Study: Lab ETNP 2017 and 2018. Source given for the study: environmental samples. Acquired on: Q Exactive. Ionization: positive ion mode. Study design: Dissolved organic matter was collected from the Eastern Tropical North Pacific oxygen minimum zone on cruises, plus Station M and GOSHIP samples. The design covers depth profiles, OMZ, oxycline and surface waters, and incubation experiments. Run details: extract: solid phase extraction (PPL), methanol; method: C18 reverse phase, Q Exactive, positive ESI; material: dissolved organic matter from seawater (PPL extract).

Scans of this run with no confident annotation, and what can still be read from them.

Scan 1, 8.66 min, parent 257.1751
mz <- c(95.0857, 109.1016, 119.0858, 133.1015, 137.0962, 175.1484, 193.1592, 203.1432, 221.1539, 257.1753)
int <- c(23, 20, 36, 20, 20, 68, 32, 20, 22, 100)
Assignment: A weak lead: FA 14:2;O2, C14H24O4, [M+H]+.
Peaks:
- 95.0857 C7H11+
- 109.1016 C8H13+
- 119.0858 C9H11+
- 133.1015 C10H13+
- 137.0962 C9H13O+
- 175.1484 C13H19+
- 193.1592 C13H21O+
- 203.1432 C14H19O+
- 221.1539 C14H21O2+
- 257.1753 C14H25O4+ precursor

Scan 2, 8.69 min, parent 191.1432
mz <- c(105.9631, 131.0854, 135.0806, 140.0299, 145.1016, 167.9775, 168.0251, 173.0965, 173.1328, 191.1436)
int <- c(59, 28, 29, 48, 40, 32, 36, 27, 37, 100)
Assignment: Tentative composition C13H19O+.
Peaks:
- 131.0854 C10H11+
- 135.0806 C9H11O+
- 145.1016 C11H13+
- 173.1328 C13H17+
- 191.1436 C13H19O+ precursor

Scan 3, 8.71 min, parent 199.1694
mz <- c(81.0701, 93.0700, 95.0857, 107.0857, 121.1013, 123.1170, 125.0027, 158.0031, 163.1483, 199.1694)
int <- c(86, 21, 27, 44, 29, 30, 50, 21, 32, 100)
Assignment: Ion C12H23O2+, likely [M+H]+ of C12H22O2; structure open.
Peaks:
- 81.0701 C6H9+
- 93.0700 C7H9+
- 95.0857 C7H11+
- 107.0857 C8H11+
- 121.1013 C9H13+
- 123.1170 C9H15+
- 163.1483 C12H19+
- 199.1694 C12H23O2+ precursor

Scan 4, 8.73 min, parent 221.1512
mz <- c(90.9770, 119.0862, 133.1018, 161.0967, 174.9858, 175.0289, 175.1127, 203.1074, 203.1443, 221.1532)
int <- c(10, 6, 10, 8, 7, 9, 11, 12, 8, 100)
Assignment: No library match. No confident formula.

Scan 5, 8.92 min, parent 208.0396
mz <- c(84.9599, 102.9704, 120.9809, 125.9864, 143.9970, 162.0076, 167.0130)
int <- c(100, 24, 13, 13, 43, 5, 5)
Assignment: Reads as calcium adduct ion (CaC7H10N3O2+).

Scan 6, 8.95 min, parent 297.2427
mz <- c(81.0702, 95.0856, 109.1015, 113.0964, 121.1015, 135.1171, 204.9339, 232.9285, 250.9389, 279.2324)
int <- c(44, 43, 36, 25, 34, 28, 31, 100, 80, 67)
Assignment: The ion is C18H33O3+.
Peaks:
- 81.0702 C6H9+
- 95.0856 C7H11+
- 109.1015 C8H13+
- 113.0964 C7H13O+
- 121.1015 C9H13+
- 135.1171 C10H15+
- 279.2324 C18H31O2+

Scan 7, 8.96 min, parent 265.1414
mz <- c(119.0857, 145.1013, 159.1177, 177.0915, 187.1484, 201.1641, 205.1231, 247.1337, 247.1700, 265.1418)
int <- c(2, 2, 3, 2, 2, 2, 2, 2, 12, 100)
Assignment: Tentative composition C13H22NaO4+.
Peaks:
- 119.0857 C9H11+
- 145.1013 C11H13+
- 159.1177 C12H15+
- 177.0915 C11H13O2+
- 205.1231 C13H17O2+
- 265.1418 C13H22NaO4+ precursor

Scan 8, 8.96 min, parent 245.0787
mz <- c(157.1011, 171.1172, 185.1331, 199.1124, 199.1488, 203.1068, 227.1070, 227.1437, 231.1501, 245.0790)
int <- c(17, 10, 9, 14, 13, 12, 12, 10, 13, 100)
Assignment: The ion is C12H14NaO4+. A better scan would help confirm this.

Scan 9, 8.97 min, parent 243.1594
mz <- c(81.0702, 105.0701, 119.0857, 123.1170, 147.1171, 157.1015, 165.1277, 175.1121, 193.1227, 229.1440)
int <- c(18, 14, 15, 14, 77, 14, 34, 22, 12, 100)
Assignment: A weak lead: FA 12:2;O2 methyl ester, C13H22O4, [M+H]+.
Peaks:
- 81.0702 C6H9+
- 105.0701 C8H9+
- 119.0857 C9H11+
- 123.1170 C9H15+
- 147.1171 C11H15+
- 157.1015 C12H13+
- 165.1277 C11H17O+
- 175.1121 C12H15O+
- 193.1227 C12H17O2+
- 229.1440 C12H21O4+

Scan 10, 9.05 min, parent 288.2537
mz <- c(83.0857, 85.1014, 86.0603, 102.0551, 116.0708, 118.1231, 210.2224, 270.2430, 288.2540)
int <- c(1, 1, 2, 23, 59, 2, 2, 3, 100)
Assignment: [M+H]+ of C16H33NO3; a weak lead is 2-(dodecylamino)-3-hydroxybutanoic acid, CCCCCCCCCCCCNC(C(=O)O)C(C)O or something close to it.
Peaks:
- 86.0603 C4H8NO+
- 102.0551 C4H8NO2+
- 116.0708 C5H10NO2+
- 270.2430 C16H32NO2+
- 288.2540 C16H34NO3+ precursor
Chance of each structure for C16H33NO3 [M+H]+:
- 0.59 2-(dodecylamino)-3-hydroxybutanoic acid, CCCCCCCCCCCCNC(C(=O)O)C(C)O
- 0.41 something else

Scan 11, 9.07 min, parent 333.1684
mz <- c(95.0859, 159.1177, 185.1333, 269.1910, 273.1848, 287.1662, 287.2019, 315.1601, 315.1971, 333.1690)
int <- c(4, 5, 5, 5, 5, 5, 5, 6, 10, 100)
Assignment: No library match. No confident formula. Small ions: 95.0859 C7H11+.

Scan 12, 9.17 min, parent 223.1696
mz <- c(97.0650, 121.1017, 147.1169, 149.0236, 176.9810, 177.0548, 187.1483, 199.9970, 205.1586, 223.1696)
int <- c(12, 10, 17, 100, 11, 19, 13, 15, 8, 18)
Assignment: The ion is C14H23O2+. Some main peaks are unassigned, so the spectrum may be mixed.

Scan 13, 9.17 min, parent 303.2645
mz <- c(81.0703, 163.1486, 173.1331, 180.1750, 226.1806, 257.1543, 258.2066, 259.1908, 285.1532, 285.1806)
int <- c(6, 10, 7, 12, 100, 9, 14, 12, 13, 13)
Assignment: Tentative composition C16H35N2O3+.
Peaks:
- 81.0703 C6H9+
- 163.1486 C12H19+
- 226.1806 C13H24NO2+
- 258.2066 C14H28NO3+

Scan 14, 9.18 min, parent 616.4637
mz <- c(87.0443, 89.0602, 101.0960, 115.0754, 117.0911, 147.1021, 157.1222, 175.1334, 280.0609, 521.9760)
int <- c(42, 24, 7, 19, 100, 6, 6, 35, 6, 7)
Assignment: Likely PPG (10), CC(O)COC(C)COC(C)COC(C)COC(C)COC(C)COC(C)COC(C)COC(C)COC(C)CO or a close isomer (C30H62O11, [M+NH4]+). Class: Organooxygen compounds.
Peaks:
- 87.0443 C4H7O2+
- 89.0602 C4H9O2+
- 101.0960 C6H13O+
- 115.0754 C6H11O2+
- 117.0911 C6H13O2+
- 147.1021 C7H15O3+
- 157.1222 C9H17O2+
- 175.1334 C9H19O3+
Chance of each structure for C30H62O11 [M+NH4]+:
- 0.45 PPG (10), CC(O)COC(C)COC(C)COC(C)COC(C)COC(C)COC(C)COC(C)COC(C)COC(C)CO
- 0.05 CC(O)COC(C)COC(C)COC(C)COC(C)COCC(C)OCC(C)OCC(C)OCC(C)OCC(C)O
- 0.50 something else

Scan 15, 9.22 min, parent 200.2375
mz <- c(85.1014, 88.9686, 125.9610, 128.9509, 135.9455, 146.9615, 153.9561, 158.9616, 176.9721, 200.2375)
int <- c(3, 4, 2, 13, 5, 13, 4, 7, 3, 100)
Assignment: Tentative composition C13H30N+. This spectrum alone may not be enough to confirm it.

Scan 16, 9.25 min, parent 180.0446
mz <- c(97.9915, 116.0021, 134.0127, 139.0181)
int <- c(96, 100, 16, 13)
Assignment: Reads as calcium adduct ion (CaC6H10N3O+).

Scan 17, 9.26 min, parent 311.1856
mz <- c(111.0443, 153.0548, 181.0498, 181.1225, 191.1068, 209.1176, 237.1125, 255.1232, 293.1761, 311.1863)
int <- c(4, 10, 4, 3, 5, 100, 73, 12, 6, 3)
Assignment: Ion C17H27O5+, likely [M+H]+ of C17H26O5; structure open.
Peaks:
- 111.0443 C6H7O2+
- 153.0548 C8H9O3+
- 181.0498 C9H9O4+
- 191.1068 C12H15O2+
- 209.1176 C12H17O3+
- 237.1125 C13H17O4+
- 255.1232 C13H19O5+
- 293.1761 C17H25O4+
- 311.1863 C17H27O5+ precursor

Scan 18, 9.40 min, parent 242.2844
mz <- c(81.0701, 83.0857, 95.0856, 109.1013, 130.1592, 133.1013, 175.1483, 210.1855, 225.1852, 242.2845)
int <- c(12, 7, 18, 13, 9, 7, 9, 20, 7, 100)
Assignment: Tentative composition C16H36N+.

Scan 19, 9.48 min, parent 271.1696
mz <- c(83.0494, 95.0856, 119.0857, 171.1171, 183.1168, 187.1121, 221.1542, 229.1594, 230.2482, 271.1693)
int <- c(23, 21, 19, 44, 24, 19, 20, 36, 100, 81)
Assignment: The ion is C18H23O2+.
Peaks:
- 83.0494 C5H7O+
- 95.0856 C7H11+
- 119.0857 C9H11+
- 171.1171 C13H15+
- 183.1168 C14H15+
- 187.1121 C13H15O+
- 221.1542 C14H21O2+
- 229.1594 C16H21O+
- 271.1693 C18H23O2+ precursor

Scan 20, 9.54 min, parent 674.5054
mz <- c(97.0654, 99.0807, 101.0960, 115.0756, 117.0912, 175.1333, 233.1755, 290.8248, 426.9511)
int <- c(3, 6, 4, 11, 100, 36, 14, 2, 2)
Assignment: [M+NH4]+ of C33H68O12, probably PPG (11), CC(O)COC(C)COC(C)COC(C)COC(C)COC(C)COC(C)COC(C)COC(C)COC(C)COC(C)CO. Class: Organooxygen compounds.
Peaks:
- 99.0807 C6H11O+
- 115.0756 C6H11O2+
- 117.0912 C6H13O2+
- 175.1333 C9H19O3+
- 233.1755 C12H25O4+
Chance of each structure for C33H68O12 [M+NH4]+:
- 0.71 PPG (11), CC(O)COC(C)COC(C)COC(C)COC(C)COC(C)COC(C)COC(C)COC(C)COC(C)COC(C)CO
- 0.29 something else

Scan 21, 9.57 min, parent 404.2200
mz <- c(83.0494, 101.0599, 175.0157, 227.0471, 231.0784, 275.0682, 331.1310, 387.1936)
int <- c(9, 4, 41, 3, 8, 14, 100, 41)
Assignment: Likely metal adduct ion.

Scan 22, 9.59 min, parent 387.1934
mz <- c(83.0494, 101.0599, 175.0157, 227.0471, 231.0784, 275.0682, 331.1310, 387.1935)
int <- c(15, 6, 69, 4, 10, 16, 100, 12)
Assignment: Tentative composition C21H27N2O5+. A better scan would help confirm this.

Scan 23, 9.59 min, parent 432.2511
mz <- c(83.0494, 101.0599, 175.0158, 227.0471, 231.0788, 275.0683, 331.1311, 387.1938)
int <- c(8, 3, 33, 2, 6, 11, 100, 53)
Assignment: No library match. Tentative formulas, best first: C21H39NO6P+ (score 0.62, explains 100%). If right, neutral C21H38NO6P, [M+H]+. If C21H39NO6P+: assigned ions: 387.1938 C19H32O6P+, 331.1311 C15H24O6P+, 275.0683 C11H16O6P+, 231.0788 C10H16O4P+, 175.0158 C6H8O4P+, 83.0494 C5H7O+. Precursor loses C2H7N to 387.1938.

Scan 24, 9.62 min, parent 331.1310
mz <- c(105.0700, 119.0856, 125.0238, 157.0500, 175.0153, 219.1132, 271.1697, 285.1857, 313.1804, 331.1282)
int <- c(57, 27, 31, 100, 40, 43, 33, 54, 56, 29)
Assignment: Tentative composition C12H24N2NaO5S+. This spectrum alone may not be enough to confirm it.
Peaks:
- 105.0700 C8H9+
- 119.0856 C9H11+
- 125.0238 C6H5O3+
- 157.0500 C7H9O4+
- 219.1132 C12H15N2O2+
- 331.1282 C12H24N2NaO5S+ precursor

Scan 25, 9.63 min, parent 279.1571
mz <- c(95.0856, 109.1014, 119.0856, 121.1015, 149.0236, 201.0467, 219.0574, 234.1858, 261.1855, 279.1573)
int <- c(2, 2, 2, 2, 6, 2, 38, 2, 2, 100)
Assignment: Tentative composition C14H24NaO4+.

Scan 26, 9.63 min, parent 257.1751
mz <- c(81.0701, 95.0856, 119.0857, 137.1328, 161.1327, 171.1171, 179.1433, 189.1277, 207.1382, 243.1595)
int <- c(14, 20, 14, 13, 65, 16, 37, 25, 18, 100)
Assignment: A weak lead: FA 13:2;O2 methyl ester, C14H24O4, [M+H]+.
Peaks:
- 81.0701 C6H9+
- 95.0856 C7H11+
- 119.0857 C9H11+
- 137.1328 C10H17+
- 161.1327 C12H17+
- 171.1171 C13H15+
- 179.1433 C12H19O+
- 189.1277 C13H17O+
- 207.1382 C13H19O2+
- 243.1595 C13H23O4+

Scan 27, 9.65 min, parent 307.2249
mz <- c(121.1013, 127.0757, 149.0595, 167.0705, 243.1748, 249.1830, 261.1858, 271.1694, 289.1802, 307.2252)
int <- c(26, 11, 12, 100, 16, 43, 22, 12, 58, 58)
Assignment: Tentative composition C17H32NaO3+. A better scan would help confirm this.

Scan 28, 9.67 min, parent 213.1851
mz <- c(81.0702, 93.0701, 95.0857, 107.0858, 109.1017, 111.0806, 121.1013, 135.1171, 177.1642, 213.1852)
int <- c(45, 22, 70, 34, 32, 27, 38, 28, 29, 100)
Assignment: Ion C13H25O2+, likely [M+H]+ of C13H24O2; structure open.
Peaks:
- 81.0702 C6H9+
- 93.0701 C7H9+
- 95.0857 C7H11+
- 107.0858 C8H11+
- 109.1017 C8H13+
- 111.0806 C7H11O+
- 135.1171 C10H15+
- 177.1642 C13H21+
- 213.1852 C13H25O2+ precursor

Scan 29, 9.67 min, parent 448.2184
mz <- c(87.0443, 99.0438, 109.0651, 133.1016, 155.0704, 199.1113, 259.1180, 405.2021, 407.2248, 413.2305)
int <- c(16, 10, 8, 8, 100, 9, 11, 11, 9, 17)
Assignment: [M+NH4]+ of C20H30O10; best candidate, uncertain: CC1CC(=O)OC(C)CC(=O)OC(C)CC(=O)OC(C)CC(=O)OC(C)CC(=O)O1. A better scan would help confirm this.
Peaks:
- 87.0443 C4H7O2+
- 99.0438 C5H7O2+
- 109.0651 C7H9O+
- 133.1016 C10H13+
- 155.0704 C8H11O3+
- 199.1113 C14H15O+
- 259.1180 C12H19O6+
Chance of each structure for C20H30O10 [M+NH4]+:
- 0.60 CC1CC(=O)OC(C)CC(=O)OC(C)CC(=O)OC(C)CC(=O)OC(C)CC(=O)O1
- 0.03 CCC1OC(=O)C(CC)OC(=O)C(CC)OC(=O)C(CC)OC(=O)C(CC)OC1=O
- 0.37 something else

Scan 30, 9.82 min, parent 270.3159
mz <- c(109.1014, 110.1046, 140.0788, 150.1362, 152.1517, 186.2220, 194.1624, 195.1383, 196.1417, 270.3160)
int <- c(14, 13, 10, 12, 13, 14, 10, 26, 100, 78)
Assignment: The ion is C18H40N+. A better scan would help confirm this. Some main peaks are unassigned, so the spectrum may be mixed.
